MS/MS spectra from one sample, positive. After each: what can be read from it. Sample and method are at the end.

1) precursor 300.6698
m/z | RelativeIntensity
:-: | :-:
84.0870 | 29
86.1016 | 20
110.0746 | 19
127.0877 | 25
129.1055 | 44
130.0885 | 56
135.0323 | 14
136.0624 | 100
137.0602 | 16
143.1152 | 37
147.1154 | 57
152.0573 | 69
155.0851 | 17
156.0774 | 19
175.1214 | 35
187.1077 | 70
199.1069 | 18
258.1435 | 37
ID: Not annotated. Eluted at 142 s.

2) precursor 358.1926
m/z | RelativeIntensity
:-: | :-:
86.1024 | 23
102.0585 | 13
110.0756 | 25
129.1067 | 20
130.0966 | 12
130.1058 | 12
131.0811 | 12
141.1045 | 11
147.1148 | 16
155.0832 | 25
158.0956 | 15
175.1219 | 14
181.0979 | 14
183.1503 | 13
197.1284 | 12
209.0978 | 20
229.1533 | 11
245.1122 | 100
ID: Tentative composition C16H28N3O6+. A better scan would help confirm this. Eluted at 152 s.

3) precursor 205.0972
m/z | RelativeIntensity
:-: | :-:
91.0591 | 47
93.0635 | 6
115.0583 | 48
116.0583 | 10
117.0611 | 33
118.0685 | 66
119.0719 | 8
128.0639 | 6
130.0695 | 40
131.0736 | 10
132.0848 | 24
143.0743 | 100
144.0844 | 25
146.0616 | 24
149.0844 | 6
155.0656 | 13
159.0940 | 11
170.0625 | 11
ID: Tentative composition C11H13N2O2+. A better scan would help confirm this. Much of the strong signal is not assigned to this ion. Eluted at 150 s.

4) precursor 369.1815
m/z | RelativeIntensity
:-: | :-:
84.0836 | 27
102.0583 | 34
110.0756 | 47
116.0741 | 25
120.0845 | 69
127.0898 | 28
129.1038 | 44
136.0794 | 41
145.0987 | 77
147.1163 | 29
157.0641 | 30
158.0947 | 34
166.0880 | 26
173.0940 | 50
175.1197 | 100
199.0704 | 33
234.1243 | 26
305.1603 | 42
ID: Fragments with one fitting formula: 147.1163 C11H15+. Eluted at 154 s.

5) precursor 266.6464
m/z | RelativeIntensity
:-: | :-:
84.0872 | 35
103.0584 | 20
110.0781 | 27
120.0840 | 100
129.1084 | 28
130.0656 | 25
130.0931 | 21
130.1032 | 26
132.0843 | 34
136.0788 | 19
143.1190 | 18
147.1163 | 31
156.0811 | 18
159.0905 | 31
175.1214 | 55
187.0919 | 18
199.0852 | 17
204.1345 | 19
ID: No annotation. Eluted at 153 s.

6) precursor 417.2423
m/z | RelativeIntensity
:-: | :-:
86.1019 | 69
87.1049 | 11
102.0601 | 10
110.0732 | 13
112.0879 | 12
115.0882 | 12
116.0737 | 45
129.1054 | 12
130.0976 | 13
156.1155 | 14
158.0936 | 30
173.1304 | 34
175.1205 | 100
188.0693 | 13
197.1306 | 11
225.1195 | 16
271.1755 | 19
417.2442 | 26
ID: Ion C17H33N6O6+, likely [M+H]+ of C17H32N6O6; structure open. Likely class: Polypeptides. Eluted at 141 s.
Peak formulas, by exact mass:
  112.0879 C5H10N3+
  130.0976 C5H12N3O+
  188.0693 C9H8N4O+•
  225.1195 C6H17N4O5+
  271.1755 C12H23N4O3+
  417.2442 precursor

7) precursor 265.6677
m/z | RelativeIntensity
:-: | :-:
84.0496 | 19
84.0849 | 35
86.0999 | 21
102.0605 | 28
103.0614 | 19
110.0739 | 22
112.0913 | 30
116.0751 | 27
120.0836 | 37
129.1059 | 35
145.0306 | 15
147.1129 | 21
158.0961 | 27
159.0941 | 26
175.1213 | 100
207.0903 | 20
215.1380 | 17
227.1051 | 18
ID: No confident match or formula. Eluted at 155 s.

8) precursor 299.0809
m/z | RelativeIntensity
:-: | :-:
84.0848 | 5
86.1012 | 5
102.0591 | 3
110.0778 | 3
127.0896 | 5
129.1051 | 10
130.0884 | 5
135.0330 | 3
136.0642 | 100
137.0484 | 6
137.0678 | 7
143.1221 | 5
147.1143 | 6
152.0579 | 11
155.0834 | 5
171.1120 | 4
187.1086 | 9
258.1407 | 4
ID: Tentative composition C11H15N4O4S+. The call may need more than this one scan. Eluted at 140 s.
Peak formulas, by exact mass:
  136.0642 C7H8N2O+•
  152.0579 C7H8N2O2+•
Ranked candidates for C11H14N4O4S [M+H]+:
  5'-Methylthioinosine, CSCC1OC(n2cnc3c(=O)[nH]cnc32)C(O)C1O 37%
  CSC1OC(Cn2cnc3c(=O)[nH]cnc32)C(O)C1O 3%
  other 60%

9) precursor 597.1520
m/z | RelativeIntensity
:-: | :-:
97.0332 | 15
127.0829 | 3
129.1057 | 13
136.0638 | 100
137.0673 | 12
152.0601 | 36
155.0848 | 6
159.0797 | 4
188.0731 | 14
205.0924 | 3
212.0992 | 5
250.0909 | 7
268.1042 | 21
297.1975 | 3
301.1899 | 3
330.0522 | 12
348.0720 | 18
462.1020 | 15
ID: [M+H]+ of C20H25N10O10P; a weak lead is Nc1ncnc2c1ncn2C1OC(COP(=O)(O)OC2C(O)C(CO)OC2n2cnc3c(N)ncnc32)C(O)C1O or something close to it. Likely class: Purine nucleotides. Eluted at 140 s.
Peak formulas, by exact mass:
  155.0848 C12H11+
Ranked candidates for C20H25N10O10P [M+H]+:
  Nc1ncnc2c1ncn2C1OC(COP(=O)(O)OC2C(CO)OC(n3cnc4c(N)ncnc43)C2O)C(O)C1O 23%
  Nc1ncnc2c1ncn2C1OC(COP(=O)(O)OC2C(O)C(CO)OC2n2cnc3c(N)ncnc32)C(O)C1O 11%
  other 66%

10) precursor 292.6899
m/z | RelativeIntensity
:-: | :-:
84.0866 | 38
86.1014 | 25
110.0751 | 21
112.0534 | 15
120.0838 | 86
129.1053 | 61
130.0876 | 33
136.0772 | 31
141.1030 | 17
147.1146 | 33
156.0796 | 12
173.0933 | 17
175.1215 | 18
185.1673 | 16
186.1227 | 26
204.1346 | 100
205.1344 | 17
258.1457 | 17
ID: No confident match or formula. Eluted at 149 s.

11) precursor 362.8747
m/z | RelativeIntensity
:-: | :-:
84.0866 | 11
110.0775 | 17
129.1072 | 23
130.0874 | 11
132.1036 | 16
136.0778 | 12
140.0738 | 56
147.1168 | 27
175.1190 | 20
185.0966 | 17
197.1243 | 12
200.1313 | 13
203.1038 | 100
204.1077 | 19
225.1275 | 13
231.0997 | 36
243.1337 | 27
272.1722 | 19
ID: Fragments with one fitting formula: 147.1168 C11H15+. Eluted at 153 s.

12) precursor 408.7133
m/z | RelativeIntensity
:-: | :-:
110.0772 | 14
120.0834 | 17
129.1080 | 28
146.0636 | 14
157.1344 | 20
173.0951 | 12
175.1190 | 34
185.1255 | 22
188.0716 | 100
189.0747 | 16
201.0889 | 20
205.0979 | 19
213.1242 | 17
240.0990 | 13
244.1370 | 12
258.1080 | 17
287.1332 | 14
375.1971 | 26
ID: Fragments with one fitting formula: 157.1344 C8H17N2O+. Eluted at 142 s.

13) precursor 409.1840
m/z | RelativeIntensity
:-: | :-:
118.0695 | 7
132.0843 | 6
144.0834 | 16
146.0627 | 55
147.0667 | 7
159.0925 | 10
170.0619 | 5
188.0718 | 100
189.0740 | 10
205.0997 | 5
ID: Ion C22H25N4O4+, likely [M+H]+ of C22H24N4O4; structure open. A better scan would help confirm this. Eluted at 137 s.
Peak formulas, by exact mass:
  159.0925 C10H11N2+
  188.0718 C11H10NO2+

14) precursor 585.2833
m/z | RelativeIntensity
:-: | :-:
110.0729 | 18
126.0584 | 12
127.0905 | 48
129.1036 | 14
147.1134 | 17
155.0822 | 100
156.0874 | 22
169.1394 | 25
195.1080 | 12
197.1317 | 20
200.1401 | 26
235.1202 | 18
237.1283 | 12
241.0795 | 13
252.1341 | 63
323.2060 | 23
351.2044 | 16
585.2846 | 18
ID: Tentative composition C25H41N6O10+. A better scan would help confirm this. Eluted at 155 s.
Peak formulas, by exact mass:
  147.1134 C6H15N2O2+
  155.0822 C7H11N2O2+
  195.1080 C5H15N4O4+
  197.1317 C15H17+
  200.1401 C9H18N3O2+
  235.1202 C11H15N4O2+
  237.1283 C17H17O+
  252.1341 C12H18N3O3+
  585.2846 precursor
Ranked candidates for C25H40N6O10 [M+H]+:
  CC(C)C(NC(=O)C1CCCN1C(=O)C1CCCN1C(=O)CN)C(=O)NC(CO)C(=O)NC(CCC(=O)O)C(=O)O (in silico) 12%
  other 88%

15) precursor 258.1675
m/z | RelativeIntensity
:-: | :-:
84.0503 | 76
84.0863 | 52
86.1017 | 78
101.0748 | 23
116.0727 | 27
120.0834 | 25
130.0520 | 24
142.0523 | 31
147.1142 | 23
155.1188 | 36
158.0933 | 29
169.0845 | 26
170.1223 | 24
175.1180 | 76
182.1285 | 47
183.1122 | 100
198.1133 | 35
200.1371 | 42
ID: Unassigned. Eluted at 143 s.

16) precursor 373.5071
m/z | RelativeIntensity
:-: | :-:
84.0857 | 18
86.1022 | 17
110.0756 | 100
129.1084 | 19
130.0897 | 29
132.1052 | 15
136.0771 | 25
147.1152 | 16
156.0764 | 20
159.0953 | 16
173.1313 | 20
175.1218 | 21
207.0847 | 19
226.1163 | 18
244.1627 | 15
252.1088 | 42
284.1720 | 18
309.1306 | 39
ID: Fragments with one fitting formula: 156.0764 C6H10N3O2+. Eluted at 153 s.

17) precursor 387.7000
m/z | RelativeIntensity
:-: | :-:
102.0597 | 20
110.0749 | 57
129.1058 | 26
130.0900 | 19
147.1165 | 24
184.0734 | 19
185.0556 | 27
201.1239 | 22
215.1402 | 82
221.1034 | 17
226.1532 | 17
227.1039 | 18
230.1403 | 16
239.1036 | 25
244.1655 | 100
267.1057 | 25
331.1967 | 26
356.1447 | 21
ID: Fragments with one fitting formula: 147.1165 C11H15+. Eluted at 152 s.

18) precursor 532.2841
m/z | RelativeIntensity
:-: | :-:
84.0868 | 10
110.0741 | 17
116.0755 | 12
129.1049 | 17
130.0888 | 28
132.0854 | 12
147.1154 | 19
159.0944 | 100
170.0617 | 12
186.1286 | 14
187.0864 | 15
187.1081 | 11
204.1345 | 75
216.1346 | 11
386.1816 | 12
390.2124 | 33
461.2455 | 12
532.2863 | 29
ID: Unassigned. Eluted at 151 s.

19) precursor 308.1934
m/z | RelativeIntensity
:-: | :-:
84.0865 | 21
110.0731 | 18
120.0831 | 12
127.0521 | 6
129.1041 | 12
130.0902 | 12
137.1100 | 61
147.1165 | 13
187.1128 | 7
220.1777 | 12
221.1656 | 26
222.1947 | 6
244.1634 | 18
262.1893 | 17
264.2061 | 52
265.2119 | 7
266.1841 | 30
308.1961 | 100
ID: Ion C16H26N3O3+, likely [M+H]+ of C16H25N3O3; structure open. Eluted at 148 s.

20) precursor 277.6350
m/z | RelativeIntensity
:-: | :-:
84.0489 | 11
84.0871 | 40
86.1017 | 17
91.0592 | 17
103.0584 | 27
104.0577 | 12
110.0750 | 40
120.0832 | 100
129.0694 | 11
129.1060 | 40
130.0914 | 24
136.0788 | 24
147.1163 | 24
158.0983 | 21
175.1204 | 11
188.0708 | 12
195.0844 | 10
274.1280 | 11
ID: Not annotated. Eluted at 149 s.

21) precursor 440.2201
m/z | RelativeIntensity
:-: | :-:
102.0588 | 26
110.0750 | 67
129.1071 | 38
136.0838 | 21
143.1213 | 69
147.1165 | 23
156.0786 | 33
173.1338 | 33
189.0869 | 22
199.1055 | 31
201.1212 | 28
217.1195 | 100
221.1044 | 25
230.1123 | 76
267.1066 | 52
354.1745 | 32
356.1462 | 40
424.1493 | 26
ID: Fragments with one fitting formula: 147.1165 C11H15+. Eluted at 148 s.

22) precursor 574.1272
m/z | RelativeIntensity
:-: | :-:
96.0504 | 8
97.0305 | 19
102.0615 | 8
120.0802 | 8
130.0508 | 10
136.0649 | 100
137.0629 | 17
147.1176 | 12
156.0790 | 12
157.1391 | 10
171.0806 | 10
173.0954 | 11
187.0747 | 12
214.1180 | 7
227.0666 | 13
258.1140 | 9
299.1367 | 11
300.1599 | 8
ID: Tentative composition C19H25N7O12P+. Eluted at 134 s.
Peak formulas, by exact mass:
  120.0802 C8H10N+
  130.0508 C5H8NO3+
  147.1176 C11H15+
  156.0790 C4H15NO3P+
  258.1140 C15H16NO3+
Ranked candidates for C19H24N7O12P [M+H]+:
  Nc1ncnc2c1ncn2C1OC(CO)C(OP(=O)(O)OCC2OC(n3ccc(=O)[nH]c3=O)C(O)C2O)C1O 16%
  Uridylyladenosine, Nc1ncnc2c1ncn2C1OC(COP(=O)(O)OC2C(CO)OC(n3ccc(=O)[nH]c3=O)C2O)C(O)C1O 9%
  Nc1ncnc2c1ncn2C1OC(COP(=O)(O)OC2C(O)C(CO)OC2n2ccc(O)nc2=O)C(O)C1O 6%
  Nc1ncnc2c1ncn2C1OC(CC2(n3ccc(=O)[nH]c3=O)OC(COP(=O)(O)O)C(O)C2O)C(O)C1O 5%
  Nc1ncnc2c1ncn2C1OC(CC(OP(=O)(O)O)C2OC(n3ccc(=O)[nH]c3=O)C(O)C2O)C(O)C1O 4%
  other 60%

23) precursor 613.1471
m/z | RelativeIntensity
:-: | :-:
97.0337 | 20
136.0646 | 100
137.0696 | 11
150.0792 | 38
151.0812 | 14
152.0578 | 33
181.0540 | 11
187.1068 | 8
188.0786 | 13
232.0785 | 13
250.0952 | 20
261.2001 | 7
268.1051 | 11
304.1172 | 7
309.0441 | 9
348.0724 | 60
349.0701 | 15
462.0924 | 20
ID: Ion C20H26N10O11P+, likely [M+H]+ of C20H25N10O11P; structure open. Likely class: Purine nucleotides. Eluted at 137 s.
Peak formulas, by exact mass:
  188.0786 C5H10N5O3+
Ranked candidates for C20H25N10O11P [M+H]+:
  Nc1nc2c(ncn2C2OC(COP(=O)(O)OC3C(CO)OC(n4cnc5c(N)ncnc54)C3O)C(O)C2O)c(=O)[nH]1 20%
  Nc1nc2c(ncn2C2OC(CO)C(OP(=O)(O)OCC3OC(n4cnc5c(N)ncnc54)C(O)C3O)C2O)c(=O)[nH]1 17%
  Nc1nc2c(ncn2C2OC(CO)C(O)C2OP(=O)(O)OCC2OC(n3cnc4c(N)ncnc43)C(O)C2O)c(=O)[nH]1 14%
  COC1OC(n2cnc3c(=O)[nH]c(N)nc32)C(OP(=O)(O)OCC2OC(n3cnc4c(N)ncnc43)C(O)C2O)C1O 4%
  COC1OC(n2cnc3c(N)ncnc32)C(O)C1OP(=O)(O)OCC1OC(n2cnc3c(=O)[nH]c(N)nc32)C(O)C1O 4%
  other 41%

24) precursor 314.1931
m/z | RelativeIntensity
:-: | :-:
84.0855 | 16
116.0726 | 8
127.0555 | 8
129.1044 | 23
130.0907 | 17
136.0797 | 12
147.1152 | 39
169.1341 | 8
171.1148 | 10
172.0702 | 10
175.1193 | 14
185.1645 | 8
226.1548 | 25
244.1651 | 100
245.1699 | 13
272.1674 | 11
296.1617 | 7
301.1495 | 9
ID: Unassigned. Eluted at 146 s.

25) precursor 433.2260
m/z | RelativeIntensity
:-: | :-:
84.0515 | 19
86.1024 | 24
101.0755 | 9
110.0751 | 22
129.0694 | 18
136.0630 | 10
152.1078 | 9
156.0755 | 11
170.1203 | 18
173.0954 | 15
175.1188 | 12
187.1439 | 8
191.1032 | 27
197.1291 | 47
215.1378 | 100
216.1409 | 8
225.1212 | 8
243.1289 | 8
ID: Fragments with one fitting formula: 152.1078 C9H14NO+, 129.0694 C10H9+. Eluted at 147 s.

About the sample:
Source: Mus musculus
MS platform: maXis 4G
Extract: methanol-water (7:3)
Treatment: taurocholic acid gavage
Material: caecum
Title: Bile acids gavage experiment
